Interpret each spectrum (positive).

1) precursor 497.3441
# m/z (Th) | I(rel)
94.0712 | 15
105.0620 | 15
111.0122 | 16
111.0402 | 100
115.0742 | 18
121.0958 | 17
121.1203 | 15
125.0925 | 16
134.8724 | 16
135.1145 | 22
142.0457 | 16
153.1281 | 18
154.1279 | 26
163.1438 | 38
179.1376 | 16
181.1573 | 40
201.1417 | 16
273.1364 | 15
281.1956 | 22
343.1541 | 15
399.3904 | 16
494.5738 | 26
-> Low-mass fragments fit 153.1281 C10H17O+, 121.0958 C4H13N2O2+. No formula scored well. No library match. Retention 7.7 min.

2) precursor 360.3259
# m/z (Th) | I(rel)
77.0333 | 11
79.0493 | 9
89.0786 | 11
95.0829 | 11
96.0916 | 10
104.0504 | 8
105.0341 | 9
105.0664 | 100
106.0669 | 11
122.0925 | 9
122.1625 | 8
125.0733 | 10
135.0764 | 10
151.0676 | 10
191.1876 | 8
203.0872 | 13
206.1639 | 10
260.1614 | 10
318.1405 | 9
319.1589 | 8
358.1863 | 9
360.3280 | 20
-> Composition C24H42NO+; not identified further. Some main peaks are unassigned, so the spectrum may be mixed. Retention 9.6 min.

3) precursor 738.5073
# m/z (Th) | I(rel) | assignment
77.0141 | 11 | 
120.9658 | 33 | 
126.0958 | 11 | 
164.0051 | 70 | 
177.1171 | 21 | 
184.0723 | 100 | 
185.0766 | 16 | 
226.1189 | 14 | 
246.1933 | 11 | 
253.0672 | 18 | 
260.1600 | 11 | C14H23NNaO2+
286.1800 | 14 | C18H24NO2+
321.1935 | 12 | 
339.2787 | 11 | 
349.2254 | 11 | 
375.3312 | 12 | 
575.4998 | 18 | 
597.4853 | 27 | 
598.4803 | 13 | 
695.4671 | 29 | 
696.4741 | 13 | 
738.5096 | 37 | C39H74NNaO8P+ (precursor)
-> Best ion formula, uncertain: C39H74NNaO8P+. Retention 9.9 min.

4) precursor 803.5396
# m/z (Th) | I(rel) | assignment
124.9985 | 4 | 
149.0194 | 6 | 
182.9120 | 4 | 
184.0719 | 13 | C9H12O4+•
186.1252 | 4 | 
189.0082 | 4 | 
260.1203 | 4 | 
266.9842 | 4 | 
283.9962 | 4 | 
301.1347 | 12 | 
301.1761 | 4 | 
304.1571 | 3 | 
353.3226 | 5 | 
401.3845 | 4 | 
404.3210 | 4 | 
412.2697 | 4 | 
413.1677 | 4 | 
413.2653 | 100 | 
414.2688 | 37 | 
415.2742 | 4 | 
417.2532 | 3 | 
799.4950 | 4 | 
-> Best ion formula, uncertain: C48H76NaO8+. Retention 10.0 min.

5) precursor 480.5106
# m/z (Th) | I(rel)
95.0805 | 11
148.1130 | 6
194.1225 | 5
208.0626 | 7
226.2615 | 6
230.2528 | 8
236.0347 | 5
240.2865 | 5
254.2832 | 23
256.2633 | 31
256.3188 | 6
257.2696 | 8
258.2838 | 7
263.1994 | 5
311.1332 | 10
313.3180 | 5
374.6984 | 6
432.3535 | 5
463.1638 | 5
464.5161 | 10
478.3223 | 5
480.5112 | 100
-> Best ion formula, uncertain: C32H66NO+. A better scan would help confirm this. Retention 10.2 min.

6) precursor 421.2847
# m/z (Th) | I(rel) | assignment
73.9657 | 8 | 
79.0546 | 6 | C6H7+
93.0335 | 7 | C6H5O+
102.0747 | 7 | 
149.0161 | 12 | 
159.1150 | 6 | 
163.1396 | 7 | 
163.9887 | 6 | 
221.0570 | 8 | 
239.0749 | 8 | 
249.0837 | 6 | 
251.0830 | 100 | C15H11N2O2+
252.0832 | 25 | 
253.0839 | 6 | 
309.1584 | 15 | C19H21N2O2+
322.1601 | 7 | 
350.1971 | 22 | C22H26N2O2+•
351.2016 | 6 | 
362.2760 | 6 | 
419.3571 | 7 | 
419.4049 | 7 | 
421.2840 | 14 | C27H37N2O2+ (precursor)
-> Likely formula C27H36N2O2 ([M+H]+, ion C27H37N2O2+). Class: Anthracenes. Retention 10.6 min.
Chance of each structure for C27H36N2O2 [M+H]+: CCCCC(CC)CNc1ccc(NCCC(C)C)c2c1C(=O)c1ccccc1C2=O, p=0.15; 1-(2-ethylhexylamino)-4-(pentylamino)anthracene-9,10-dione, CCCCCNc1ccc(NCC(CC)CCCC)c2c1C(=O)c1ccccc1C2=O, p=0.12; none of these, p=0.73

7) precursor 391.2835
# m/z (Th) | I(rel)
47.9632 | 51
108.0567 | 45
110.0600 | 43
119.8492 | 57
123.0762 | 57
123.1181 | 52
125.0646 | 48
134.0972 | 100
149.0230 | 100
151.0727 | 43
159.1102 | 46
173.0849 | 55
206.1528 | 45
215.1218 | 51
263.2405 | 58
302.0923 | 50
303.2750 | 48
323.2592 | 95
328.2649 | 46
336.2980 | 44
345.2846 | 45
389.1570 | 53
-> Best ion formula, uncertain: C24H39O4+. Some main peaks are unassigned, so the spectrum may be mixed. Retention 11.0 min.

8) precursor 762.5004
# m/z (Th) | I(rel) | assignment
101.0629 | 12 | 
124.9310 | 13 | 
164.0023 | 16 | 
167.9765 | 17 | 
184.0709 | 100 | 
258.1428 | 12 | 
267.2738 | 10 | 
269.9388 | 10 | 
311.2711 | 14 | 
327.1163 | 10 | 
342.1808 | 11 | 
417.3271 | 11 | 
437.0008 | 10 | 
445.2085 | 12 | C23H35NaO5P+
455.1577 | 10 | 
484.2756 | 10 | C23H44NNaO6P+
570.5203 | 11 | 
577.5141 | 17 | 
740.1112 | 11 | 
743.6305 | 11 | 
760.5624 | 17 | 
762.4966 | 87 | C41H74NNaO8P+ (precursor)
-> Best ion formula, uncertain: C41H74NNaO8P+. Another ion of the same compound would help confirm this. Retention 12.8 min.

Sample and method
Source: Pseudomonas aeruginosa
Mass spectrometer: maXis
Sample: strain: PA14; treatment: bicarbonate
Data set: Bicarbonate and Pseudomonas 3D
